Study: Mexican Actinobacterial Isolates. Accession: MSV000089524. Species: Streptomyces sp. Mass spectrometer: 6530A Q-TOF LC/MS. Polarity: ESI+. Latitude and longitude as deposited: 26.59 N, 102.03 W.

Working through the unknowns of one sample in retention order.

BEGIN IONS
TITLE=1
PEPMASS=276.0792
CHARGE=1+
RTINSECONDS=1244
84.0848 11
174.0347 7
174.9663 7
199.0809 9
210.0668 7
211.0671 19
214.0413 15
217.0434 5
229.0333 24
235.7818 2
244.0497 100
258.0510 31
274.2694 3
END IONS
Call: Ion formula probably C13H14N3O2S+. Some main peaks are unassigned, so the spectrum may be mixed.

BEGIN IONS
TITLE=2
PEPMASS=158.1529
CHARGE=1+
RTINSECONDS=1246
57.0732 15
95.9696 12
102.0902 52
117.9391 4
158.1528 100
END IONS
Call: Ion formula probably C9H20NO+. Confidence 0.64.
Ranked candidates for C9H19NO [M+H]+: N,N-dibutylformamide, CCCCN(C=O)CCCC 0.28; N-tert-butyl-2,2-dimethylpropanamide, CC(C)(C)NC(=O)C(C)(C)C 0.04; not listed 0.68
Assigned peaks: 158.1528 C9H20NO+ (precursor); 102.0902 C5H12NO+ loss of C4H8

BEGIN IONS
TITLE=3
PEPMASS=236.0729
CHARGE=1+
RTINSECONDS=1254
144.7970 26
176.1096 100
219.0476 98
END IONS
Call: Composition C12H14NO2S+; not identified further. This scan alone may not settle the call. Some main peaks are unassigned, so the spectrum may be mixed.

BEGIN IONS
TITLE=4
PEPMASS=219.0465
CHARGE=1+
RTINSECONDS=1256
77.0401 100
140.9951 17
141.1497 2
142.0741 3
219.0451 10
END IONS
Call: [M+H]+ of C12H10O2S, probably Diphenylsulfone, O=S(=O)(c1ccccc1)c1ccccc1. Confidence 0.73.
Ranked candidates for C12H10O2S [M+H]+: Diphenylsulfone, O=S(=O)(c1ccccc1)c1ccccc1 0.73; not listed 0.27

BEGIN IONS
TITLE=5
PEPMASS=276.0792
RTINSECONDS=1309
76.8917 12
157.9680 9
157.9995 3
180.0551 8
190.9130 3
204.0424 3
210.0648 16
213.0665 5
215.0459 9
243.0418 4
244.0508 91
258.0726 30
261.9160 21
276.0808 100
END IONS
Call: [M+H]+ of C13H13N3O2S; best candidate, uncertain: Collismycin A, COc1cc(-c2ccccn2)nc(C=NO)c1SC. Likely class: Pyridines and derivatives. This scan alone may not settle the call. Confidence 0.65.
Ranked candidates for C13H13N3O2S [M+H]+: Collismycin A, COc1cc(-c2ccccn2)nc(C=NO)c1SC 0.65; not listed 0.35
Assigned peaks: 276.0808 C13H14N3O2S+ (precursor); 244.0508 C12H10N3OS+ loss of CH4O; 210.0648 C12H8N3O+ loss of CH6OS; 180.0551 C11H6N3+ loss of C2H8O2S

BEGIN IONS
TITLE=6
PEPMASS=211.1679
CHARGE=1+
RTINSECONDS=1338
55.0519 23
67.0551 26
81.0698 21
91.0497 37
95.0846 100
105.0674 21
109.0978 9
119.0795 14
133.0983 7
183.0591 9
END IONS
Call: Composition C13H23O2+; not identified further. This scan alone may not settle the call. Confidence 0.97.
Assigned peaks: 95.0846 C7H11+ loss of C6H12O2; 81.0698 C6H9+ loss of C7H14O2; 67.0551 C5H7+ loss of C8H16O2

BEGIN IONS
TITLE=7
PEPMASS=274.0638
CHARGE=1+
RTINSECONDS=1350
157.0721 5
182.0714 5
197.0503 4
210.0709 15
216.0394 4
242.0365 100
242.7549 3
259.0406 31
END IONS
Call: Formula candidates: C13H12N3O2S+ (68% of fragment height). The first would be C13H11N3O2S as [M+H]+. Assuming C13H12N3O2S+: fragment formulas: 242.0365 C12H8N3OS+, 182.0714 C11H8N3+. Neutral losses: CH4O to 242.0365.

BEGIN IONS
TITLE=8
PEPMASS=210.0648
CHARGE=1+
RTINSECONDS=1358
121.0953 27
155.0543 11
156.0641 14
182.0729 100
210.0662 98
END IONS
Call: Ion formula probably C12H8N3O+. This scan alone may not settle the call. Confidence 0.70.
Assigned peaks: 210.0662 C12H8N3O+ (precursor); 182.0729 C11H8N3+ loss of CO

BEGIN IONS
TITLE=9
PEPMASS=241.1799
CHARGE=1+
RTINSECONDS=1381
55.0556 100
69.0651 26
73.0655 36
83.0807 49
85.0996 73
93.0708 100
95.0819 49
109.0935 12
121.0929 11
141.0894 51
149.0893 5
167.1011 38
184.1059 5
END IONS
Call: Ion C14H25O3+, likely [M+H]+ of C14H24O3; structure open. Confidence 0.71.
Assigned peaks: 141.0894 C8H13O2+ loss of C6H12O; 93.0708 C7H9+ loss of C7H16O3; 85.0996 C6H13+ loss of C8H12O3; 73.0655 C4H9O+ loss of C10H16O2; 55.0556 C4H7+ loss of C10H18O3

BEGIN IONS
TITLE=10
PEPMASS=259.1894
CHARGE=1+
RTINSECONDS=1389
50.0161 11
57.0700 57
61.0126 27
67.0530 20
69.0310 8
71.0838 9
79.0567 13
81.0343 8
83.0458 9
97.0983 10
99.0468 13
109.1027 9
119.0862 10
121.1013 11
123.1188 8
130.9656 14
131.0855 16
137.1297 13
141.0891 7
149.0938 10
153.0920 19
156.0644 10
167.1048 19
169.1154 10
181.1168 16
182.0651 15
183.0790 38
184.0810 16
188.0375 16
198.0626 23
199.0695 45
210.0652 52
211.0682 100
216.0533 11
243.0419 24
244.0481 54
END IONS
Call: Ion formula probably C14H27O4+. This scan alone may not settle the call. Some main peaks are unassigned, so the spectrum may be mixed.

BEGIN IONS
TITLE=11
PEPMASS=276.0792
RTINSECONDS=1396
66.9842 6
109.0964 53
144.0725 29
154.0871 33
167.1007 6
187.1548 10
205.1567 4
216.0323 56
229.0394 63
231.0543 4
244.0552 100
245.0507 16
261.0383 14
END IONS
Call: Ion formula probably C13H14N3O2S+. This scan alone may not settle the call.

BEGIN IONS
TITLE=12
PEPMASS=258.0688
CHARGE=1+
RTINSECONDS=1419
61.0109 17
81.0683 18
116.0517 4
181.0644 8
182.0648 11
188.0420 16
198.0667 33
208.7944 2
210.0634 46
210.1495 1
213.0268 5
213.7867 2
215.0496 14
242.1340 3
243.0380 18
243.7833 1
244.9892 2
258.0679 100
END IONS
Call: Ion formula probably C13H12N3OS+. This scan alone may not settle the call. Confidence 0.54.
Assigned peaks: 258.0679 C13H12N3OS+ (precursor); 210.0634 C12H8N3O+ loss of CH4S; 198.0667 C11H8N3O+ loss of C2H4S; 61.0109 C2H5S+ loss of C11H7N3O

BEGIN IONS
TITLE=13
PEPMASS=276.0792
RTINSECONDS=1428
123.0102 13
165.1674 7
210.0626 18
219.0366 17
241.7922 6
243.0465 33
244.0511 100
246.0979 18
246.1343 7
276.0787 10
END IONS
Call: Likely Collismycin A, COc1cc(-c2ccccn2)nc(C=NO)c1SC or a close isomer (C13H13N3O2S, [M+H]+). Confidence 0.83.
Ranked candidates for C13H13N3O2S [M+H]+: Collismycin A, COc1cc(-c2ccccn2)nc(C=NO)c1SC 0.30; not listed 0.70
Assigned peaks: 276.0787 C13H14N3O2S+ (precursor); 244.0511 C12H10N3OS+ loss of CH4O

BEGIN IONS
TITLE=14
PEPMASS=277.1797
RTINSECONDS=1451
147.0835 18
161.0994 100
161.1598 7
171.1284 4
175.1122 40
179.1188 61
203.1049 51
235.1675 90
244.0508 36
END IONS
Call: Composition C17H25O3+; not identified further. This scan alone may not settle the call. Some main peaks are unassigned, so the spectrum may be mixed.

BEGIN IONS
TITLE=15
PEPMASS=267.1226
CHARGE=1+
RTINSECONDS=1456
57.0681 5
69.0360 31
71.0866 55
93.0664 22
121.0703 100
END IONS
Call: Ion formula probably C14H19O5+. This scan alone may not settle the call. Some main peaks are unassigned, so the spectrum may be mixed.
